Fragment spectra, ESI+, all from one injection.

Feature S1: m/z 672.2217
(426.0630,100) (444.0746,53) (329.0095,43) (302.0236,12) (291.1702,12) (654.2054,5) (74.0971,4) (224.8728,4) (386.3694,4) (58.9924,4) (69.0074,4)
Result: Tentative composition C32H41BrN5O6+. What was isolated is the M+2 isotope of that ion. It comes off at 6.1 min.

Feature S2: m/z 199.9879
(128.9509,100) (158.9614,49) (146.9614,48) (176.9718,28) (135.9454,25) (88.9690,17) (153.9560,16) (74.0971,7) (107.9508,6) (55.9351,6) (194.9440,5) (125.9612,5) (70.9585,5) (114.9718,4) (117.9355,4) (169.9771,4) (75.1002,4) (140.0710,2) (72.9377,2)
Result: Reads as inorganic or metal-containing ion. It comes off at 6.2 min.

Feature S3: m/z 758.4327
(174.1126,100)[C8H16NO3+] (109.0653,71)[C7H9O+] (758.4292,47)[C38H64NO14+ (precursor)] (215.1273,35)[C11H19O4+] (217.9000,28) (544.3143,25) (303.3253,10) (83.0493,7)[C5H7O+] (544.2208,6) (221.0205,6) (252.9528,6) (64.8878,5)
Result: Tentatively Leucomycin A7, CCC(=O)OC1C(C)OC(OC2C(C)OC(OC3C(CC=O)CC(C)C(O)C=CC=CCC(C)OC(=O)CC(O)C3OC)C(O)C2N(C)C)CC1(C)O or a related isomer (C38H63NO14, [M+H]+). It comes off at 6.1 min.
Ranked candidates for C38H63NO14 [M+H]+: Leucomycin A7, CCC(=O)OC1C(C)OC(OC2C(C)OC(OC3C(CC=O)CC(C)C(O)C=CC=CCC(C)OC(=O)CC(O)C3OC)C(O)C2N(C)C)CC1(C)O (31%); other (69%)

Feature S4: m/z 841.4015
(841.4015,100)[C46H57N4O11+ (precursor)] (457.2336,28)[C25H33N2O6+] (781.3826,20)[C44H53N4O9+ (loss of C2H4O2)] (296.1884,12)[C19H24N2O+•] (135.1045,9)[C9H13N+•] (189.1147,7)[C12H15NO+•] (357.1797,6)[C17H27NO7+•] (339.1686,6)[C17H25NO6+•] (385.1762,4)[C21H25N2O5+] (325.1553,4)[C19H21N2O3+] (282.1333,3)[C14H20NO5+] (456.2238,3)[C22H34NO9+] (572.2724,3) (367.1646,2)[C21H23N2O4+] (307.1473,1) (679.3469,1) (167.0944,1) (390.4772,1) (236.2536,1) (502.1131,1) (72.9122,1) (542.7731,1) (65.9951,1) (781.2357,1)
Result: Tentative composition C46H57N4O11+. It comes off at 6.2 min.
Ranked candidates for C46H56N4O11 [M+H]+: CCC(=O)C(O)C1CN(C=O)CCc2c([nH]c3ccccc23)C(C(=O)OC)(c2cc3c(cc2OC)N(C)C2C(O)(C(=O)OC)C(OC(C)=O)C4(CC)C=CCN5CCC32C54)C1 (21%); CCC1(O)CN2CCc3c([nH]c4ccccc34)C(C(=O)OC)(c3cc4c(cc3OC)N(C)C3C(O)(C(=O)OC)C(OC(C)=O)C5(CC)C=CCN6CCC43C65)CC(C2=O)C1O (6%); other (73%)

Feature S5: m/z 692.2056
(384.0326,100)[C16H16BrN3NaO2+] (692.2030,17)[C32H40BrN5NaO6+ (precursor)] (324.9948,15)[C14H11BrN2NaO+] (633.1728,10)[C32H34BrN4O5+ (loss of H6NNaO)] (331.1632,5) (58.9734,4)
Result: Tentatively CC(C)CC1C(=O)N2CCCC2C2(OO)OC(NC(=O)C3C=C4c5cccc6[nH]c(Br)c(c56)CC4N(C)C3)(C(C)C)C(=O)N12 or a related isomer (C32H40BrN5O6, [M+Na]+). Another ion of the same compound would help confirm this. It comes off at 6.3 min.

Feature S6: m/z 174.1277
(174.1277,100)[C12H16N+ (precursor)] (132.0813,10)[C9H10N+ (loss of C3H6)] (148.9766,4) (129.9522,3) (159.1041,3)[C11H13N+•] (118.0649,2)[C8H8N+ (loss of C4H8)] (145.0880,2)[C10H11N+•] (105.9354,2) (146.9615,2) (128.9510,2)
Result: [M+H]+ of C12H15N, probably 2,2,4-Trimethyl-1,2-dihydroquinoline, CC1=CC(C)(C)Nc2ccccc21. It comes off at 6.1 min.
Ranked candidates for C12H15N [M+H]+: 2,2,4-Trimethyl-1,2-dihydroquinoline, CC1=CC(C)(C)Nc2ccccc21 (86%); other (14%)

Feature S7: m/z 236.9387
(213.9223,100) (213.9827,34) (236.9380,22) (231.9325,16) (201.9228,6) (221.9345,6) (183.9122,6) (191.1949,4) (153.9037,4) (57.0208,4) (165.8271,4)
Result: Reads as inorganic or metal-containing ion. It comes off at 6.0 min.

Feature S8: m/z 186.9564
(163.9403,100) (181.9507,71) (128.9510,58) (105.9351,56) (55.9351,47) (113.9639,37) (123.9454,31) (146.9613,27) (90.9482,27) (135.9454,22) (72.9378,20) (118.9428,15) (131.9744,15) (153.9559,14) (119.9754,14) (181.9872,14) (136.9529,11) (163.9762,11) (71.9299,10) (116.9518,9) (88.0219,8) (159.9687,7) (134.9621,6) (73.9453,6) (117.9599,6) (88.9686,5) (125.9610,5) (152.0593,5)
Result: Reads as inorganic or metal-containing ion. It comes off at 6.1 min.

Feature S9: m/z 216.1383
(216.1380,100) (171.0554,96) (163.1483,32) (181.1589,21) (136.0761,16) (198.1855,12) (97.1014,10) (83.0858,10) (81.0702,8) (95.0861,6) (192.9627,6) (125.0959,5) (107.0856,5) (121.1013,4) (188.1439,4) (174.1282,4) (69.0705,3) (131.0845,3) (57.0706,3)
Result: By mass alone: 136.0761 C8H10NO+, 107.0856 C8H11+, 97.1014 C7H13+, 95.0861 C7H11+, 83.0858 C6H11+, 81.0702 C6H9+. Commonly read as 136.0761 (tyrosine immonium), though other structures fit. It comes off at 6.1 min.

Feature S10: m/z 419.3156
(71.0862,100)[C5H11+] (85.1017,72)[C6H13+] (149.0231,60)[C8H5O3+] (57.0706,37)[C4H9+] (127.1480,13)[C9H19+] (223.1500,12) (167.0339,8)[C8H7O4+] (166.0400,7) (211.2085,6) (113.0173,6) (93.1284,5)
Result: C26H43O4+; most likely C26H42O4 as [M+H]+. No structure assigned. It comes off at 6.2 min.
Ranked candidates for C26H42O4 [M+H]+: Diisononyl phthalate, CC(C)CCCCCCOC(=O)c1ccccc1C(=O)OCCCCCCC(C)C (30%); Bis(3,5,5-trimethylhexyl) phthalate, CC(CCOC(=O)c1ccccc1C(=O)OCCC(C)CC(C)(C)C)CC(C)(C)C (5%); bis(2,4-dimethylheptyl) benzene-1,2-dicarboxylate, CCCC(C)CC(C)COC(=O)c1ccccc1C(=O)OCC(C)CC(C)CCC (3%); other (62%)

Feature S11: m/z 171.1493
(171.1492,100)[C9H19N2O+ (precursor)] (89.0714,74)[C3H9N2O+ (loss of C6H10)] (72.0450,40)[C3H6NO+ (loss of C6H13N)] (148.9771,30) (130.9666,13) (83.0860,9)[C6H11+ (loss of C3H8N2O)] (142.1460,7) (89.9403,6) (126.9555,5) (107.9508,5) (100.1123,4)[C6H14N+ (loss of C3H5NO)] (125.9606,4) (129.9534,4) (130.0083,3) (128.9509,3) (148.0183,2) (144.9663,2) (55.0549,2)
Result: Tentatively 3-Cyclohexyl-1,1-dimethylurea, CN(C)C(=O)NC1CCCCC1 (C9H18N2O, [M+H]+). It comes off at 6.1 min.
Ranked candidates for C9H18N2O [M+H]+: 3-Cyclohexyl-1,1-dimethylurea, CN(C)C(=O)NC1CCCCC1 (59%); other (41%)

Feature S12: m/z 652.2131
(344.0390,100)[C16H15BrN3O+] (327.0125,55)[C16H12BrN2O+] (424.0652,33)[C21H19BrN3O2+] (652.2126,11)[C32H39BrN5O5+ (precursor)] (299.0177,6)[C15H12BrN2+] (300.0255,3) (301.0335,3) (342.0234,2)
Result: C32H39BrN5O5+; most likely C32H38BrN5O5 as [M+H]+. No structure assigned. It comes off at 6.4 min.
Ranked candidates for C32H38BrN5O5 [M+H]+: CC(C)CC1C(=O)N2CCCC2C2(O)OC(NC(=O)C3=CN(C)C4Cc5c(Br)[nH]c6cccc(c56)C4=C3)(C(C)C)C(=O)N12 (in silico) (7%); CCC(C)C1C(=O)N2CCCC2C2(O)OC(NC(=O)C3=CN(C)C4Cc5c(Br)[nH]c6cccc(c56)C4=C3)(C(C)C)C(=O)N12 (in silico) (3%); other (90%)

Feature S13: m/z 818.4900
(174.1125,100)[C8H16NO3+] (109.0650,59)[C7H9O+] (215.1278,44)[C11H19O4+] (818.4948,16)[C41H72NO15+ (precursor)] (127.0751,9)[C7H11O2+] (388.2315,6) (83.0497,5)[C5H7O+] (229.1436,4) (540.3137,3) (197.1166,3)
Result: C41H72NO15+; most likely C41H71NO15 as [M+H]+. No structure assigned. Class: Carboxylic acids and derivatives. It comes off at 6.3 min.

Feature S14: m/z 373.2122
(74.0970,100)[C4H12N+] (122.0602,25)[C7H8NO+] (300.1232,15)[C17H18NO4+ (loss of C4H11N)] (91.0547,4) (105.0338,3) (57.0707,3) (240.1012,3)
Result: Tentative composition C21H29N2O4+. It comes off at 6.3 min.

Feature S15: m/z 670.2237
(301.0333,100) (345.0228,88)[C16H14BrN2O2+] (362.0497,45)[C16H17BrN3O2+] (670.2242,24)[C32H41BrN5O6+ (precursor)] (442.0728,14)[C16H21BrN5O5+] (383.0382,10) (303.0120,9) (291.1693,8) (299.0155,7) (70.0659,6)[C4H8N+] (652.2094,5) (301.9824,4) (211.1443,3) (485.2867,3) (621.1536,3) (164.9299,3) (428.8250,3) (66.0380,2) (344.9866,2)
Result: C32H41BrN5O6+; most likely C32H40BrN5O6 as [M+H]+. No structure assigned. Class: Ergoline and derivatives. It comes off at 6.3 min.
Ranked candidates for C32H40BrN5O6 [M+H]+: CC(C)CC1C(=O)N2CCCC2C2(O)OC(NC(=O)C3(O)C=C4c5cccc6[nH]c(Br)c(c56)CC4N(C)C3)(C(C)C)C(=O)N12 (21%); CC(C)CC1C(=O)N2CCCC2C2(O)OC(NC(=O)C3C=C4c5cccc6[nH]c(Br)c(c56)CC4[N+](C)([O-])C3)(C(C)C)C(=O)N12 (7%); CCC(C)C1C(=O)N2CCCC2C2(O)OC(NC(=O)C3(O)C=C4c5cccc6[nH]c(Br)c(c56)CC4N(C)C3)(C(C)C)C(=O)N12 (in silico) (4%); other (68%)

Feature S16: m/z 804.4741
(174.1126,100)[C8H16NO3+] (109.0652,55)[C7H9O+] (229.1437,42)[C12H21O4+] (804.4734,41)[C40H70NO15+ (precursor)] (558.3272,23)[C28H48NO10+] (786.4621,11)[C40H68NO14+ (loss of H2O)] (402.2475,8) (83.0500,7)[C5H7O+] (132.1021,5)[C6H14NO2+] (156.1019,5)[C8H14NO2+] (540.3160,4) (192.1231,3) (360.2368,3) (303.3405,3) (211.1323,2) (303.3062,2)
Result: Tentatively COC1C(OC(C)=O)CC(=O)OC(C)CC=CC(O)C(C)CC(CCO)C1OC1OC(C)C(OC2CC(C)(O)C(OC(=O)CC(C)C)C(C)O2)C(N(C)C)C1O or a related isomer (C40H69NO15, [M+H]+). It comes off at 6.4 min.
Ranked candidates for C40H69NO15 [M+H]+: COC1C(OC(C)=O)CC(=O)OC(C)CC=CC(O)C(C)CC(CCO)C1OC1OC(C)C(OC2CC(C)(O)C(OC(=O)CC(C)C)C(C)O2)C(N(C)C)C1O (17%); other (83%)

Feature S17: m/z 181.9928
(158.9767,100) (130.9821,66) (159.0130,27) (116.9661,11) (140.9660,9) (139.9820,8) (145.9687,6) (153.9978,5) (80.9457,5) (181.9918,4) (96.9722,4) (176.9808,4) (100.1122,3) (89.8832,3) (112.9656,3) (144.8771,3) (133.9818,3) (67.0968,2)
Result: Reads as inorganic or metal-containing ion. It comes off at 6.0 min.

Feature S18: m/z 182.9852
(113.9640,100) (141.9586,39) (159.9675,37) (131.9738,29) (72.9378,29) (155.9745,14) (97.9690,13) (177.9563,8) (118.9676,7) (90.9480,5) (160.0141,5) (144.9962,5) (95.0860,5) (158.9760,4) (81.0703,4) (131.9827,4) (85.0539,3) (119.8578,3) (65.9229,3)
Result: Reads as inorganic or metal-containing ion. It comes off at 6.2 min.

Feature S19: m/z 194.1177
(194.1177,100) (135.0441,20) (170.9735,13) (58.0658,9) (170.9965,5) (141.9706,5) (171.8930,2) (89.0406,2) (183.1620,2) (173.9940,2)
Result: Ion formula C11H16NO2+; adduct and structure open. This scan alone may not settle the call. It comes off at 6.1 min.

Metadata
Mass spectrometer: Q Exactive HF
Preparation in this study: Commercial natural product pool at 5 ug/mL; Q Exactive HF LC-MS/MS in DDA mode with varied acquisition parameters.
Material: commercial natural products pool
Dose: 5 ug/mL
Method: DDA, NCE 20
Dataset: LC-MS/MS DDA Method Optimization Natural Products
